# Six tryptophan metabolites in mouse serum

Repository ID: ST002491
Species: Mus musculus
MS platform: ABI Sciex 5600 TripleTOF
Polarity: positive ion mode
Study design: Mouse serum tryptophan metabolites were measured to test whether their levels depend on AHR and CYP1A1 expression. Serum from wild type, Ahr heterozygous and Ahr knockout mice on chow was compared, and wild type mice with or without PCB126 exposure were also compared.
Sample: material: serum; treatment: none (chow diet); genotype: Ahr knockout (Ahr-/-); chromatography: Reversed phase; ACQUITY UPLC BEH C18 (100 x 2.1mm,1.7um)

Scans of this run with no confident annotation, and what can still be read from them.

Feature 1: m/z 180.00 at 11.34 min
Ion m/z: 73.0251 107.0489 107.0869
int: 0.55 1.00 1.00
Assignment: Likely inorganic or metal-containing ion. A better scan would help confirm this.

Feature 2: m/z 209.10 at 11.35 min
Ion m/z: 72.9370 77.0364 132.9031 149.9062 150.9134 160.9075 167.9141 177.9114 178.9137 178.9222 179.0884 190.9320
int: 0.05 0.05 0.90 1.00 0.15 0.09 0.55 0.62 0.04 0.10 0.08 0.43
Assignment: Likely inorganic or metal-containing ion.

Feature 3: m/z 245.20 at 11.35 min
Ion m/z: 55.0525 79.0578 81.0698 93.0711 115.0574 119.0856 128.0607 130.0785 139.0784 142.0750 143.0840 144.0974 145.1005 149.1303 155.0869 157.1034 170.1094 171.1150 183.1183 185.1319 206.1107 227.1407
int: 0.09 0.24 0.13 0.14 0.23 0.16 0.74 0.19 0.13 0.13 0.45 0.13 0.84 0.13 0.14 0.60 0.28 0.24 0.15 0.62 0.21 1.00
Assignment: Likely inorganic or metal-containing ion. A better scan would help confirm this.
